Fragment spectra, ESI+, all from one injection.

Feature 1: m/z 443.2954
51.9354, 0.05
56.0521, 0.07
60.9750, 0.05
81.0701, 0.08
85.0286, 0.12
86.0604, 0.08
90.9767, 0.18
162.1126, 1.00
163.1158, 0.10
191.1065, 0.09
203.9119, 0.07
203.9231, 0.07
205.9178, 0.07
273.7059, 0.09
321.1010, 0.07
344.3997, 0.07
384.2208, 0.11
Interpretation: By mass alone: 162.1126 C7H16NO3+, 86.0604 C4H8NO+, 85.0286 C4H5O2+, 81.0701 C6H9+. Eluted at 4.8 min.

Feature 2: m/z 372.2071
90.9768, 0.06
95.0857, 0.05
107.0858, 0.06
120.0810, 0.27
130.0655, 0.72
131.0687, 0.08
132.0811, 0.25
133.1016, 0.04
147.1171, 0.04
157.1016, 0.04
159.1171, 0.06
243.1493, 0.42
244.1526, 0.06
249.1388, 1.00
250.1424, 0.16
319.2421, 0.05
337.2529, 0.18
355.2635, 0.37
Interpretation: Candidate ion formulas, none certain: C24H26N3O+ 0.45. By mass alone: 159.1171 C12H15+, 132.0811 C9H10N+, 130.0655 C9H8N+, 120.0810 C8H10N+, 107.0858 C8H11+, 95.0857 C7H11+. Commonly read as 130.0655 (indole methylene), 120.0810 (phenylalanine immonium), though other structures fit. Eluted at 5.0 min.

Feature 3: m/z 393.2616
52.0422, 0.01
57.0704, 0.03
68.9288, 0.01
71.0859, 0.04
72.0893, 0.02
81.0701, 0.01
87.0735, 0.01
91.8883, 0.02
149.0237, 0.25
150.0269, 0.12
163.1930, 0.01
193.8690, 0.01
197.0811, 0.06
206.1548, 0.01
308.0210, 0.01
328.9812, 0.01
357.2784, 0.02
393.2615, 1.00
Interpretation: The ion is C21H38NaO5+. A better scan would help confirm this. Eluted at 5.0 min.

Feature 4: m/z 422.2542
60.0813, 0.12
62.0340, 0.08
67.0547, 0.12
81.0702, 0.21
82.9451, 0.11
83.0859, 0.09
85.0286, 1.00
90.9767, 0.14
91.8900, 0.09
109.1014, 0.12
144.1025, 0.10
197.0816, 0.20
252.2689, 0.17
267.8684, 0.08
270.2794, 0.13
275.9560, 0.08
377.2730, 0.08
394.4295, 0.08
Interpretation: Likely formula C23H35NO6 ([M+H]+, ion C23H36NO6+). Eluted at 5.0 min.
Peak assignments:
  60.0813 C3H10N+
  67.0547 C5H7+
  81.0702 C6H9+
  83.0859 C6H11+
  85.0286 C4H5O2+
  109.1014 C8H13+
  144.1025 C7H14NO2+
  197.0816 C10H13O4+

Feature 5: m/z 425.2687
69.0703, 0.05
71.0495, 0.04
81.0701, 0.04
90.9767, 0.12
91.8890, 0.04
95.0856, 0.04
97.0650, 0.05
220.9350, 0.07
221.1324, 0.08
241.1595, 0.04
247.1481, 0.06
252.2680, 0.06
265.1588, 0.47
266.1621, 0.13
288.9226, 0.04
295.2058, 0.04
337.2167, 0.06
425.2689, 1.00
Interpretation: Candidate ion formulas, none certain: C27H37O4+ 0.32. By mass alone: 97.0650 C6H9O+, 95.0856 C7H11+, 81.0701 C6H9+, 71.0495 C4H7O+, 69.0703 C5H9+. Eluted at 5.1 min.

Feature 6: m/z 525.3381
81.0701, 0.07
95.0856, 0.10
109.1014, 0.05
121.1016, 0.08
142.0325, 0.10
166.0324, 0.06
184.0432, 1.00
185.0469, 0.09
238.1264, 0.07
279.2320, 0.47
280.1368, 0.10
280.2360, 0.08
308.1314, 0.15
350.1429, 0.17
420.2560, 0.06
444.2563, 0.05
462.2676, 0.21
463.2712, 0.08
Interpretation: By mass alone: 121.1016 C9H13+, 109.1014 C8H13+, 95.0856 C7H11+, 81.0701 C6H9+. Eluted at 5.3 min.

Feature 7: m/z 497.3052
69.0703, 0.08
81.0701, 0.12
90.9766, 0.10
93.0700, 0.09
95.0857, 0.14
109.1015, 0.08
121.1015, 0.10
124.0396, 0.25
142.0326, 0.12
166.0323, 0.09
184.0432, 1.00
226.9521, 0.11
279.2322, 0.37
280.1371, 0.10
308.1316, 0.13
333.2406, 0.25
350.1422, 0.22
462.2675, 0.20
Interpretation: Best ion formula, uncertain: C26H45N2O5S+. Eluted at 5.3 min.
Possible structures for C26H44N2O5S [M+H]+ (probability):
  0.08 NS(=O)(=O)c1ccc(CCNC(=O)CCCCCCCCCCCCCCCCC(=O)O)cc1
  0.05 O=C(O)CCCCCCCCCCCCCCCCC(=O)NCCc1ccc(NS(=O)O)cc1
  0.87 not listed
Peak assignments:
  69.0703 C5H9+
  81.0701 C6H9+
  93.0700 C7H9+
  95.0857 C7H11+
  109.1015 C8H13+
  121.1015 C9H13+
  124.0396 C6H6NO2+
  142.0326 C6H8NOS+
  166.0323 C8H8NOS+
  184.0432 C8H10NO2S+
  279.2322 C18H31O2+
  280.1371 C15H22NO2S+
  308.1316 C16H22NO3S+
  462.2675 C26H40NO4S+ (loss of H2O + NH3)

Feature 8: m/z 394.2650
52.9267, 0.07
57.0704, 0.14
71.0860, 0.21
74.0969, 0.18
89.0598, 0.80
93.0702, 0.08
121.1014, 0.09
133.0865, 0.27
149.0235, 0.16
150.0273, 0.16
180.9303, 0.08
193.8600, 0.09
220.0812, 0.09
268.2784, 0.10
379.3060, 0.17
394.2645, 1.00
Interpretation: By mass alone: 133.0865 C6H13O3+, 121.1014 C9H13+, 93.0702 C7H9+, 89.0598 C4H9O2+, 74.0969 C4H12N+, 71.0860 C5H11+, 57.0704 C4H9+. Commonly read as 133.0865 (polyethylene glycol unit), 89.0598 (polyethylene glycol unit), though other structures fit. Eluted at 5.4 min.

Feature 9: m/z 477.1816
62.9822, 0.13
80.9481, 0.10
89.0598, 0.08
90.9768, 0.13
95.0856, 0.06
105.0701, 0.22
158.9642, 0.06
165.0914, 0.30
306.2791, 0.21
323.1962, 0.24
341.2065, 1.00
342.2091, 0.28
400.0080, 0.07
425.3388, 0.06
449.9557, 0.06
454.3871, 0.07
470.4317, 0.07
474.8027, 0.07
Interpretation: By mass alone: 165.0914 C10H13O2+, 105.0701 C8H9+, 95.0856 C7H11+, 89.0598 C4H9O2+. Eluted at 5.4 min.

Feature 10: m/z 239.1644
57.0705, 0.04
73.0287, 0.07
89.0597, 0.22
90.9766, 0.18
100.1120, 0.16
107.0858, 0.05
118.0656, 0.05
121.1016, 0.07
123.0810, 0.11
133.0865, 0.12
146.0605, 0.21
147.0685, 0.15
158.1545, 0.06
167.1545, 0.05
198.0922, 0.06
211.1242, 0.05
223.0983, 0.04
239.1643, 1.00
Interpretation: The ion is C14H23O3+. A better scan would help confirm this. Eluted at 5.5 min.

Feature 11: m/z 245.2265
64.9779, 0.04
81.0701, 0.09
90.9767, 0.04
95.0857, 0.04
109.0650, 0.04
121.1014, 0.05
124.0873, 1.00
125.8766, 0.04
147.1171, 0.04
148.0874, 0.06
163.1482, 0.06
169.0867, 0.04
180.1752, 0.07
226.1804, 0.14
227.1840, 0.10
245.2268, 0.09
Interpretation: The ion is C18H29+. A better scan would help confirm this. Much of the strong signal is not assigned to this ion. Eluted at 5.6 min.

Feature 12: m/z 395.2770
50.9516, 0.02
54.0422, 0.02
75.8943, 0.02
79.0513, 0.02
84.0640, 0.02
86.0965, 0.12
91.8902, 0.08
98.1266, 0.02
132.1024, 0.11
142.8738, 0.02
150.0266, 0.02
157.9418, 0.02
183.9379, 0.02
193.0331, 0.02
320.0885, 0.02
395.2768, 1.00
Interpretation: By mass alone: 132.1024 C6H14NO2+, 86.0965 C5H12N+. Commonly read as 86.0965 (leucine or isoleucine immonium), though other structures fit. Eluted at 5.7 min.

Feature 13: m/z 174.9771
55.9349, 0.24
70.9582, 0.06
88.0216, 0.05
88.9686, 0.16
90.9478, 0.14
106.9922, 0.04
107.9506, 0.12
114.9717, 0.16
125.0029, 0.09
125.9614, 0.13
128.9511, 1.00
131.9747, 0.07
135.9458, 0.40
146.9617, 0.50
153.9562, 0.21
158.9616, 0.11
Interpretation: Likely inorganic or metal-containing ion. Eluted at 9.0 min.

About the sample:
Organism: Homo sapiens
MS platform: Q Exactive
Study design: Untargeted LC-MS metabolomics of stool samples from people with inflammatory bowel disease. The runs include solvent blanks and pooled QC mixes alongside the fecal samples. No intervention or comparison groups are defined.
Preparation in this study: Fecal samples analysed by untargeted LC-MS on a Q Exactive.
Material: feces
Clinical group: inflammatory bowel disease
Data set: IBD Stool Samples Metabolomics
Tags: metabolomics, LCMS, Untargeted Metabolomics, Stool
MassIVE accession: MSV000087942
